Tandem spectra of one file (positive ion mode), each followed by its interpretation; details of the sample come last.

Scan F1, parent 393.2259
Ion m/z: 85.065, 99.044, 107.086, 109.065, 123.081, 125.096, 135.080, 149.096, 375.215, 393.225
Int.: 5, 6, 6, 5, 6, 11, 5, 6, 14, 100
label: C5H9O+, C5H7O2+, C8H11+, C7H9O+, -, -, C9H11O+, C10H13O+, C20H32NaO5+ (loss of H2O), precursor
Likely formula C20H34O6 ([M+Na]+, ion C20H34NaO6+). tR 224 s.

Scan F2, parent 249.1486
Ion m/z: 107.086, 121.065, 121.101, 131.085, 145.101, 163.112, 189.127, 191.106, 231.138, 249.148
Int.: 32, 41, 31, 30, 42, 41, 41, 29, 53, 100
label: C8H11+, C8H9O+, -, C10H11+, C11H13+, C11H15O+ (loss of C4H6O2), C13H17O+ (loss of C2H4O2), C12H15O2+ (loss of C3H6O), C15H19O2+ (loss of H2O), precursor
Ion formula C15H21O3+; adduct and structure open. A better scan would help confirm this. tR 230 s.

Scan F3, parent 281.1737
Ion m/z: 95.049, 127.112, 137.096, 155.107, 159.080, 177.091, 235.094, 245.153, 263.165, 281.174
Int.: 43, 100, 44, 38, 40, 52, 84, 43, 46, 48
label: C6H7O+, C8H15O+, C9H13O+, C9H15O2+, -, C11H13O2+, -, C16H21O2+ (loss of 2 H2O), C16H23O3+ (loss of H2O), precursor
Ion formula probably C16H25O4+. A better scan would help confirm this. tR 231 s.
Chance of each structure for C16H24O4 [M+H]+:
  0.14 C=C1OC2OC3(C)CCC4C(C)CCC(C1C)C24OO3
  0.03 CC(C=CC1(O)C(C)(C)CC(=O)CC1(C)C)=CC(=O)O
  0.03 CC1=COC2OC3(C)CCC4C(C)CCC1(C)C24OO3
  0.80 none of these

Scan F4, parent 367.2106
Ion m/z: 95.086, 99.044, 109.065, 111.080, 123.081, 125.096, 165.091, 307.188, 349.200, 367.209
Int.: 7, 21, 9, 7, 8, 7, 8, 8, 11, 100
Neutral losses: H2O to 349.200. By mass alone: 111.080 C7H11O+, 109.065 C7H9O+, 99.044 C5H7O2+, 95.086 C7H11+. No formula scored well. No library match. tR 232 s.

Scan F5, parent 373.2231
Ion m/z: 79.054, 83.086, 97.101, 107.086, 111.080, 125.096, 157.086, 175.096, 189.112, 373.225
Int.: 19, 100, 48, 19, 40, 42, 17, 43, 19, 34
label: C6H7+, C6H11+, C7H13+, C8H11+, C7H11O+, -, C8H13O3+, C8H15O4+, C9H17O4+, precursor
Ion formula probably C19H33O7+. A better scan would help confirm this. tR 233 s.

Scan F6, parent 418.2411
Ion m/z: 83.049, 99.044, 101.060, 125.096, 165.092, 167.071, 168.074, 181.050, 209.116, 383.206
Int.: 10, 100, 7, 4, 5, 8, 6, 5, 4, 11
By mass alone: 167.071 C9H11O3+, 101.060 C5H9O2+, 99.044 C5H7O2+, 83.049 C5H7O+. No formula scored well. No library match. tR 234 s.

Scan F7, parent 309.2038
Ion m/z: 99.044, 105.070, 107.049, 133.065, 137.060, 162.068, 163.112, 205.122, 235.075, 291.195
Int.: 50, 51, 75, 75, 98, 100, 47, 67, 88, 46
label: C5H7O2+, C8H9+, C7H7O+, C9H9O+, C8H9O2+, C10H10O2+•, C11H15O+, C13H17O2+, -, C18H27O3+ (loss of H2O)
Ion formula probably C18H29O4+. tR 235 s.

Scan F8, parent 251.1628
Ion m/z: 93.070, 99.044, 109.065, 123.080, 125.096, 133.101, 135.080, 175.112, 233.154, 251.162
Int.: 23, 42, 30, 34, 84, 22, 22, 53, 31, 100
By mass alone: 135.080 C9H11O+, 133.101 C10H13+, 109.065 C7H9O+, 99.044 C5H7O2+, 93.070 C7H9+. No formula scored well. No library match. tR 236 s.

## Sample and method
Species named by the depositors: Homo sapiens
Mass spectrometer: Q Exactive
Study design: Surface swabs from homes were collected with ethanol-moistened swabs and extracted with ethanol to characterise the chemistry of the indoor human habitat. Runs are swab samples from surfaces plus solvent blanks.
Setting: house
Material: surface swab
Extract: ethanol
Dataset: Homechem LCMS data
Repository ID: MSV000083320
